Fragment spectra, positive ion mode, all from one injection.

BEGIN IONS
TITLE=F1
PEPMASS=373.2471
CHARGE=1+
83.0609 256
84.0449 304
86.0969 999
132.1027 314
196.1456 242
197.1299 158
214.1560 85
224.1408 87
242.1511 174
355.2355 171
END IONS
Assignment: Tentatively Gln-Leu-Ile, CCC(C)C(NC(=O)C(CC(C)C)NC(=O)C(N)CCC(N)=O)C(=O)O or a related isomer (C17H32N4O5, [M+H]+). Elutes at 4.1 min.
Annotated peaks: m/z 355.2355 C17H31N4O4+; m/z 242.1511 C11H20N3O3+; m/z 224.1408 C11H18N3O2+; m/z 214.1560 C10H20N3O2+; m/z 197.1299 C10H17N2O2+; m/z 196.1456 C10H18N3O+; m/z 132.1027 C6H14NO2+; m/z 86.0969 C5H12N+; m/z 84.0449 C4H6NO+; m/z 83.0609 C4H7N2+
Chance of each structure for C17H32N4O5 [M+H]+: Gln-Ile-Leu, CCC(C)C(NC(=O)C(N)CCC(N)=O)C(=O)NC(CC(C)C)C(=O)O (8%); Gln-Leu-Ile, CCC(C)C(NC(=O)C(CC(C)C)NC(=O)C(N)CCC(N)=O)C(=O)O (5%); Gln-Leu-Leu, CC(C)CC(NC(=O)C(CC(C)C)NC(=O)C(N)CCC(N)=O)C(=O)O (5%); other (82%)

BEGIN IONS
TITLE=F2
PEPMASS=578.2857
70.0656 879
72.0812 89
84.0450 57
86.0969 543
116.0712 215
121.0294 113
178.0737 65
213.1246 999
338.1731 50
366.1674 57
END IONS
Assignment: Ion formula probably C27H40N5O9+. Elutes at 4.3 min.
Annotated peaks: m/z 366.1674 C17H24N3O6+; m/z 338.1731 C16H24N3O5+; m/z 213.1246 C10H17N2O3+; m/z 178.0737 C7H8N5O+; m/z 121.0294 C7H5O2+; m/z 116.0712 C5H10NO2+; m/z 86.0969 C5H12N+; m/z 84.0450 C4H6NO+; m/z 72.0812 C4H10N+; m/z 70.0656 C4H8N+

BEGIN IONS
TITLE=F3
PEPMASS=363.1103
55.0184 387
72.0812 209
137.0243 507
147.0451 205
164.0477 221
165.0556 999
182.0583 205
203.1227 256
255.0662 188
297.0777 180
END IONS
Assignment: Likely formula C18H18O8 ([M+H]+, ion C18H19O8+). Elutes at 4.2 min.
Annotated peaks: m/z 297.0777 C17H13O5+; m/z 255.0662 C15H11O4+; m/z 182.0583 C9H10O4+•; m/z 165.0556 C9H9O3+; m/z 164.0477 C9H8O3+•; m/z 147.0451 C9H7O2+; m/z 137.0243 C7H5O3+; m/z 55.0184 C3H3O+

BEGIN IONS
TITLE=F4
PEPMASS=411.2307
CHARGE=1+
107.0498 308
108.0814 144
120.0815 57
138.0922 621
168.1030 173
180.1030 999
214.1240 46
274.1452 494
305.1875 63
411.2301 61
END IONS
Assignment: Likely formula C24H30N2O4 ([M+H]+, ion C24H31N2O4+). Elutes at 4.3 min.
Annotated peaks: m/z 411.2301 C24H31N2O4+ precursor; m/z 305.1875 C17H25N2O3+; m/z 274.1452 C16H20NO3+; m/z 214.1240 C14H16NO+; m/z 180.1030 C10H14NO2+; m/z 168.1030 C9H14NO2+; m/z 138.0922 C8H12NO+; m/z 120.0815 C8H10N+; m/z 108.0814 C7H10N+; m/z 107.0498 C7H7O+

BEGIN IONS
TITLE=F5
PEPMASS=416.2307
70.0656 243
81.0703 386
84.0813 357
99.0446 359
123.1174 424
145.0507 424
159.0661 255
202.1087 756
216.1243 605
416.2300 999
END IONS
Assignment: Likely formula C20H33NO8 ([M+H]+, ion C20H34NO8+). Elutes at 3.9 min.
Annotated peaks: m/z 416.2300 C20H34NO8+ precursor; m/z 216.1243 C10H18NO4+; m/z 202.1087 C9H16NO4+; m/z 159.0661 C7H11O4+; m/z 145.0507 C6H9O4+; m/z 123.1174 C9H15+; m/z 99.0446 C5H7O2+; m/z 84.0813 C5H10N+; m/z 81.0703 C6H9+; m/z 70.0656 C4H8N+

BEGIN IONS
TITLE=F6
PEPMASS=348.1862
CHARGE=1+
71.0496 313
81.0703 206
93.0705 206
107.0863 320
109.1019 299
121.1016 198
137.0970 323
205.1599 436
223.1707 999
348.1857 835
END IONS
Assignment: Likely formula C16H29NO5S ([M+H]+, ion C16H30NO5S+). Elutes at 4.4 min.
Annotated peaks: m/z 348.1857 C16H30NO5S+ precursor; m/z 223.1707 C14H23O2+; m/z 205.1599 C14H21O+; m/z 137.0970 C9H13O+; m/z 121.1016 C9H13+; m/z 109.1019 C8H13+; m/z 107.0863 C8H11+; m/z 93.0705 C7H9+; m/z 81.0703 C6H9+; m/z 71.0496 C4H7O+

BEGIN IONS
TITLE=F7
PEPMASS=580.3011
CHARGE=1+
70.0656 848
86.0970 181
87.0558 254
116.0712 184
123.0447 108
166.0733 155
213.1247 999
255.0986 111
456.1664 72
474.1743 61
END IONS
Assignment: Fragments with one fitting formula: 116.0712 C5H10NO2+, 87.0558 C3H7N2O+, 86.0970 C5H12N+, 70.0656 C4H8N+. Elutes at 4.2 min.

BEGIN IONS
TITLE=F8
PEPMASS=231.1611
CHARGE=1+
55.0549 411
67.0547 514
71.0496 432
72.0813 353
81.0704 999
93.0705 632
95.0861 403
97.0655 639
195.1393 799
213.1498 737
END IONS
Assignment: Likely formula C12H22O4 ([M+H]+, ion C12H23O4+). Elutes at 4.2 min.
Annotated peaks: m/z 213.1498 C12H21O3+; m/z 195.1393 C12H19O2+; m/z 97.0655 C6H9O+; m/z 95.0861 C7H11+; m/z 93.0705 C7H9+; m/z 81.0704 C6H9+; m/z 71.0496 C4H7O+; m/z 67.0547 C5H7+; m/z 55.0549 C4H7+
Chance of each structure for C12H22O4 [M+H]+: Dodecanedioic acid, O=C(O)CCCCCCCCCCC(=O)O (26%); other (74%)

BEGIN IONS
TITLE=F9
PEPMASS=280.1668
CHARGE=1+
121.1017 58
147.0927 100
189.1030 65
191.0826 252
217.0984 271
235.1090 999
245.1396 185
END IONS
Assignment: Ion formula probably C14H22N3O3+. Elutes at 4.3 min.
Annotated peaks: m/z 235.1090 C12H15N2O3+; m/z 217.0984 C12H13N2O2+; m/z 191.0826 C10H11N2O2+; m/z 189.1030 C11H13N2O+; m/z 147.0927 C9H11N2+; m/z 121.1017 C9H13+

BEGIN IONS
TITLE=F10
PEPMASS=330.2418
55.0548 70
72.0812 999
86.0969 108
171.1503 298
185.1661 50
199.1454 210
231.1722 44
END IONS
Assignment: Likely formula C16H31N3O4 ([M+H]+, ion C16H32N3O4+). Elutes at 4.0 min.
Annotated peaks: m/z 231.1722 C11H23N2O3+; m/z 199.1454 C10H19N2O2+; m/z 185.1661 C10H21N2O+; m/z 171.1503 C9H19N2O+; m/z 86.0969 C5H12N+; m/z 72.0812 C4H10N+; m/z 55.0548 C4H7+
Chance of each structure for C16H31N3O4 [M+H]+: Val-Val-Leu, CC(C)CC(NC(=O)C(NC(=O)C(N)C(C)C)C(C)C)C(=O)O (29%); Val-Val-Ile, CCC(C)C(NC(=O)C(NC(=O)C(N)C(C)C)C(C)C)C(=O)O (18%); other (53%)

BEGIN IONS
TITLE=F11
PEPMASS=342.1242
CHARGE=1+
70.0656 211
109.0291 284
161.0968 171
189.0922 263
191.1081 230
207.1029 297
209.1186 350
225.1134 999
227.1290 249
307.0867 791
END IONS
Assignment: Ion formula probably C12H24NO8S+. Elutes at 4.1 min.

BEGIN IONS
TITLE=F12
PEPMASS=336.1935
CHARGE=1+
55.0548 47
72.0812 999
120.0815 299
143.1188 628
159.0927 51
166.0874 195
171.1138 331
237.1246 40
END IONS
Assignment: Tentatively Ala-Val-Phe, CC(N)C(=O)NC(C(=O)NC(Cc1ccccc1)C(=O)O)C(C)C or a related isomer (C17H25N3O4, [M+H]+). Likely class: Polypeptides. Elutes at 4.0 min.
Annotated peaks: m/z 237.1246 C12H17N2O3+; m/z 171.1138 C8H15N2O2+; m/z 166.0874 C9H12NO2+; m/z 159.0927 C10H11N2+; m/z 143.1188 C7H15N2O+; m/z 120.0815 C8H10N+; m/z 72.0812 C4H10N+; m/z 55.0548 C4H7+
Chance of each structure for C17H25N3O4 [M+H]+: Ala-Val-Phe, CC(N)C(=O)NC(C(=O)NC(Cc1ccccc1)C(=O)O)C(C)C (25%); Val-Ala-Phe, CC(NC(=O)C(N)C(C)C)C(=O)NC(Cc1ccccc1)C(=O)O (7%); other (68%)

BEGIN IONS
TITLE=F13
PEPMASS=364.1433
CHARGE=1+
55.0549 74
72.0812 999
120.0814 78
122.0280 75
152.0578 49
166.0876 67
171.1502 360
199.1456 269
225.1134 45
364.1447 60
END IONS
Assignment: Likely formula C15H25NO7S ([M+H]+, ion C15H26NO7S+). A better scan would help confirm this. Elutes at 4.2 min.
Annotated peaks: m/z 364.1447 C15H26NO7S+ precursor; m/z 225.1134 C12H17O4+; m/z 166.0876 C9H12NO2+; m/z 122.0280 C3H8NO2S+; m/z 120.0814 C8H10N+; m/z 72.0812 C4H10N+; m/z 55.0549 C4H7+
Chance of each structure for C15H25NO7S [M+H]+: NC(CSC(CC(=O)CCCCCCCC(=O)O)C(=O)O)C(=O)O (in silico) (12%); other (88%)

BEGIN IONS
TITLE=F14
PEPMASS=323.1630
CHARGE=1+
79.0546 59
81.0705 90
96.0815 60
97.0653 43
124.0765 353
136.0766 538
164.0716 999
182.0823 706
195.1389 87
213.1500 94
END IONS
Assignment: Ion formula C16H23N2O5+; adduct and structure open. A better scan would help confirm this. Elutes at 4.2 min.
Annotated peaks: m/z 213.1500 C12H21O3+; m/z 195.1389 C12H19O2+; m/z 182.0823 C9H12NO3+; m/z 164.0716 C9H10NO2+; m/z 136.0766 C8H10NO+; m/z 124.0765 C7H10NO+; m/z 97.0653 C6H9O+; m/z 96.0815 C6H10N+; m/z 81.0705 C6H9+; m/z 79.0546 C6H7+

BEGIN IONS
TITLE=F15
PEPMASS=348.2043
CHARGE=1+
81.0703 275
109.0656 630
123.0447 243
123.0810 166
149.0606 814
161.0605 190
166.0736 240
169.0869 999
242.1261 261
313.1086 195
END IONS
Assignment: Ion formula probably C16H30NO7+. Elutes at 4.2 min.
Annotated peaks: m/z 242.1261 C8H20NO7+; m/z 169.0869 C9H13O3+; m/z 161.0605 C10H9O2+; m/z 149.0606 C9H9O2+; m/z 123.0810 C8H11O+; m/z 123.0447 C7H7O2+; m/z 109.0656 C7H9O+; m/z 81.0703 C6H9+

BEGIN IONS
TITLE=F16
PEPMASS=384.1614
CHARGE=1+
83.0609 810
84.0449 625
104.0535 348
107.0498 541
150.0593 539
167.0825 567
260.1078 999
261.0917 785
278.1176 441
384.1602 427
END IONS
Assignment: Ion formula probably C17H26N3O5S+. Elutes at 3.9 min.
Annotated peaks: m/z 384.1602 C17H26N3O5S+ precursor; m/z 278.1176 C10H20N3O4S+; m/z 261.0917 C10H17N2O4S+; m/z 260.1078 C10H18N3O3S+; m/z 167.0825 C8H11N2O2+; m/z 150.0593 C5H12NO2S+; m/z 107.0498 C7H7O+; m/z 104.0535 C4H10NS+; m/z 84.0449 C4H6NO+; m/z 83.0609 C4H7N2+

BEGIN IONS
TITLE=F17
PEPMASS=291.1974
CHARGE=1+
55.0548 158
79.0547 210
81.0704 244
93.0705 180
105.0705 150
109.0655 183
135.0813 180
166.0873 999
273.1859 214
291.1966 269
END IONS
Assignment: Ion formula C18H27O3+; adduct and structure open. Elutes at 4.4 min.
Annotated peaks: m/z 291.1966 C18H27O3+ precursor; m/z 273.1859 C18H25O2+; m/z 135.0813 C9H11O+; m/z 109.0655 C7H9O+; m/z 105.0705 C8H9+; m/z 93.0705 C7H9+; m/z 81.0704 C6H9+; m/z 79.0547 C6H7+; m/z 55.0548 C4H7+

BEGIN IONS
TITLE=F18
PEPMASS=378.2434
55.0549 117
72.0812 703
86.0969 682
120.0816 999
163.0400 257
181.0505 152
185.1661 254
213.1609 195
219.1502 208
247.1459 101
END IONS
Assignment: Tentatively Val-Phe-Ile, CCC(C)C(NC(=O)C(Cc1ccccc1)NC(=O)C(N)C(C)C)C(=O)O or a related isomer (C20H31N3O4, [M+H]+). Likely class: Polypeptides. Elutes at 4.4 min.
Annotated peaks: m/z 247.1459 C14H19N2O2+; m/z 219.1502 C13H19N2O+; m/z 213.1609 C11H21N2O2+; m/z 185.1661 C10H21N2O+; m/z 181.0505 C9H9O4+; m/z 163.0400 C9H7O3+; m/z 120.0816 C8H10N+; m/z 86.0969 C5H12N+; m/z 72.0812 C4H10N+; m/z 55.0549 C4H7+

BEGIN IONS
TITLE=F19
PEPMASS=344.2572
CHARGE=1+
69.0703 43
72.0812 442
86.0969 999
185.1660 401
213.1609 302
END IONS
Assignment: Tentatively Val-Leu-Ile, CCC(C)C(NC(=O)C(CC(C)C)NC(=O)C(N)C(C)C)C(=O)O or a related isomer (C17H33N3O4, [M+H]+). Likely class: Polypeptides. Elutes at 4.3 min.
Annotated peaks: m/z 213.1609 C11H21N2O2+; m/z 185.1660 C10H21N2O+; m/z 86.0969 C5H12N+; m/z 72.0812 C4H10N+; m/z 69.0703 C5H9+
Chance of each structure for C17H33N3O4 [M+H]+: Val-Ile-Ile, CCC(C)C(NC(=O)C(NC(=O)C(N)C(C)C)C(C)CC)C(=O)O (6%); Val-Ile-Leu, CCC(C)C(NC(=O)C(N)C(C)C)C(=O)NC(CC(C)C)C(=O)O (4%); Val-Leu-Ile, CCC(C)C(NC(=O)C(CC(C)C)NC(=O)C(N)C(C)C)C(=O)O (3%); other (87%)

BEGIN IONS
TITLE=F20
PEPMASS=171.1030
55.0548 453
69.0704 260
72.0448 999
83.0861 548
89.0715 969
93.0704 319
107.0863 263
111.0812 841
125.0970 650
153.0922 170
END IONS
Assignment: Likely formula C9H14O3 ([M+H]+, ion C9H15O3+). Elutes at 4.3 min.
Annotated peaks: m/z 153.0922 C9H13O2+; m/z 125.0970 C8H13O+; m/z 111.0812 C7H11O+; m/z 107.0863 C8H11+; m/z 93.0704 C7H9+; m/z 83.0861 C6H11+; m/z 69.0704 C5H9+; m/z 55.0548 C4H7+

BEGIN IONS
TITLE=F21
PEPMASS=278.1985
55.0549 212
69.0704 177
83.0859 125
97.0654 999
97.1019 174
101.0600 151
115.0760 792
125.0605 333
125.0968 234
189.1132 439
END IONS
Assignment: Likely formula C13H24O5 ([M+NH4]+, ion C13H28NO5+). Elutes at 4.3 min.
Annotated peaks: m/z 189.1132 C9H17O4+; m/z 125.0968 C8H13O+; m/z 125.0605 C7H9O2+; m/z 115.0760 C6H11O2+; m/z 101.0600 C5H9O2+; m/z 97.1019 C7H13+; m/z 97.0654 C6H9O+; m/z 83.0859 C6H11+; m/z 69.0704 C5H9+; m/z 55.0549 C4H7+
Chance of each structure for C13H24O5 [M+NH4]+: 9-(4-hydroxybutoxy)-9-oxononanoic acid, O=C(O)CCCCCCCC(=O)OCCCCO (15%); other (85%)

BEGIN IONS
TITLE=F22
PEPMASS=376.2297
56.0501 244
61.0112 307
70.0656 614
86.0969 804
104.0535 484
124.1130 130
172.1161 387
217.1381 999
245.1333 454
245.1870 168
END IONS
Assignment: Likely formula C17H33N3O4S ([M+H]+, ion C17H34N3O4S+). Elutes at 4.4 min.
Annotated peaks: m/z 245.1870 C12H25N2O3+; m/z 245.1333 C11H21N2O2S+; m/z 217.1381 C10H21N2OS+; m/z 172.1161 C9H18NS+; m/z 124.1130 C8H14N+; m/z 104.0535 C4H10NS+; m/z 86.0969 C5H12N+; m/z 70.0656 C4H8N+; m/z 61.0112 C2H5S+; m/z 56.0501 C3H6N+

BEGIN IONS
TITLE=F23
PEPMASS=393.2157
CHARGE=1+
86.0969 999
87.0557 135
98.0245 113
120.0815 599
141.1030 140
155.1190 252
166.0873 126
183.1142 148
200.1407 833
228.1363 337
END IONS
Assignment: Tentatively Asn-Ile-Phe, CCC(C)C(NC(=O)C(N)CC(N)=O)C(=O)NC(Cc1ccccc1)C(=O)O or a related isomer (C19H28N4O5, [M+H]+). Elutes at 4.3 min.
Annotated peaks: m/z 228.1363 C10H18N3O3+; m/z 200.1407 C9H18N3O2+; m/z 183.1142 C9H15N2O2+; m/z 166.0873 C9H12NO2+; m/z 155.1190 C8H15N2O+; m/z 141.1030 C7H13N2O+; m/z 120.0815 C8H10N+; m/z 98.0245 C4H4NO2+; m/z 87.0557 C3H7N2O+; m/z 86.0969 C5H12N+
Chance of each structure for C19H28N4O5 [M+H]+: Asn-Ile-Phe, CCC(C)C(NC(=O)C(N)CC(N)=O)C(=O)NC(Cc1ccccc1)C(=O)O (10%); Asn-Leu-Phe, CC(C)CC(NC(=O)C(N)CC(N)=O)C(=O)NC(Cc1ccccc1)C(=O)O (8%); other (82%)

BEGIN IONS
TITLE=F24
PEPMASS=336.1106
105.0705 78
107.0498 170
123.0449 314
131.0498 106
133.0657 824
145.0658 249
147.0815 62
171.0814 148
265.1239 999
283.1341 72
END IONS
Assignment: Ion formula probably C16H18NO7+. Elutes at 4.1 min.
Annotated peaks: m/z 171.0814 C12H11O+; m/z 147.0815 C10H11O+; m/z 145.0658 C10H9O+; m/z 133.0657 C9H9O+; m/z 131.0498 C9H7O+; m/z 123.0449 C7H7O2+; m/z 107.0498 C7H7O+; m/z 105.0705 C8H9+

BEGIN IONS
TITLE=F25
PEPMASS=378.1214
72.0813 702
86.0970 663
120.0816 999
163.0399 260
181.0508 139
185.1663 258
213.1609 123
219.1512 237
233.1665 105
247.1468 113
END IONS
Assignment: Ion formula probably C18H20NO8+. A better scan would help confirm this. Elutes at 4.4 min.
Annotated peaks: m/z 181.0508 C9H9O4+; m/z 163.0399 C9H7O3+

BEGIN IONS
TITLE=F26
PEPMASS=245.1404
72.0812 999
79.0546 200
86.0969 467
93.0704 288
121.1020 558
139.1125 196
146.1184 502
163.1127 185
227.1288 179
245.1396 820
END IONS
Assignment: Mass differences fit H2O to 227.1288. Fragments with one fitting formula: 121.1020 C9H13+, 93.0704 C7H9+, 86.0969 C5H12N+, 79.0546 C6H7+, 72.0812 C4H10N+. Elutes at 4.2 min.

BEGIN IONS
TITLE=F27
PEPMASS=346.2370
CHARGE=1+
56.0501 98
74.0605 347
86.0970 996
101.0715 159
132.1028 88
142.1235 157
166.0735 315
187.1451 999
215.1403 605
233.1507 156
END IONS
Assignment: Tentatively Thr-Leu-Ile, CCC(C)C(NC(=O)C(CC(C)C)NC(=O)C(N)C(C)O)C(=O)O or a related isomer (C16H31N3O5, [M+H]+). Elutes at 4.2 min.
Annotated peaks: m/z 233.1507 C10H21N2O4+; m/z 215.1403 C10H19N2O3+; m/z 187.1451 C9H19N2O2+; m/z 142.1235 C8H16NO+; m/z 132.1028 C6H14NO2+; m/z 101.0715 C4H9N2O+; m/z 86.0970 C5H12N+; m/z 74.0605 C3H8NO+; m/z 56.0501 C3H6N+
Chance of each structure for C16H31N3O5 [M+H]+: Thr-Ile-Ile, CCC(C)C(NC(=O)C(NC(=O)C(N)C(C)O)C(C)CC)C(=O)O (13%); Thr-Ile-Leu, CCC(C)C(NC(=O)C(N)C(C)O)C(=O)NC(CC(C)C)C(=O)O (7%); Thr-Leu-Ile, CCC(C)C(NC(=O)C(CC(C)C)NC(=O)C(N)C(C)O)C(=O)O (5%); other (75%)

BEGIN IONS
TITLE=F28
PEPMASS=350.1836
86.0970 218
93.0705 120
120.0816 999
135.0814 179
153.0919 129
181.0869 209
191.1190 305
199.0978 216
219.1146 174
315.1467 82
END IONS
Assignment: Ion formula probably C16H30NO5S+. What was isolated is the M+2 isotope of that ion. Elutes at 4.3 min.

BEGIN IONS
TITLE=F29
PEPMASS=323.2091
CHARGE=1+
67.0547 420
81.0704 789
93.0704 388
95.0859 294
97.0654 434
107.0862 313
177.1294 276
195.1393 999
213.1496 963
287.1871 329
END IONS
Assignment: A weak lead: MG 12:0;O3, C15H30O7, [M+H]+. Elutes at 4.2 min.
Annotated peaks: m/z 287.1871 C15H27O5+; m/z 213.1496 C12H21O3+; m/z 195.1393 C12H19O2+; m/z 177.1294 C12H17O+; m/z 107.0862 C8H11+; m/z 97.0654 C6H9O+; m/z 95.0859 C7H11+; m/z 93.0704 C7H9+; m/z 81.0704 C6H9+; m/z 67.0547 C5H7+

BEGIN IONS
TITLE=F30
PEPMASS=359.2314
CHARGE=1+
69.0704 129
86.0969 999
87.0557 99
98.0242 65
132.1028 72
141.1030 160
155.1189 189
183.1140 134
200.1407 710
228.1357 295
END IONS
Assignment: Tentatively Asn-Leu-Ile, CCC(C)C(NC(=O)C(CC(C)C)NC(=O)C(N)CC(N)=O)C(=O)O or a related isomer (C16H30N4O5, [M+H]+). Elutes at 4.0 min.
Annotated peaks: m/z 228.1357 C10H18N3O3+; m/z 200.1407 C9H18N3O2+; m/z 183.1140 C9H15N2O2+; m/z 155.1189 C8H15N2O+; m/z 141.1030 C7H13N2O+; m/z 132.1028 C6H14NO2+; m/z 98.0242 C4H4NO2+; m/z 87.0557 C3H7N2O+; m/z 86.0969 C5H12N+; m/z 69.0704 C5H9+

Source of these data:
Organism or sample type: Mus musculus
Acquired on: Q Exactive
Data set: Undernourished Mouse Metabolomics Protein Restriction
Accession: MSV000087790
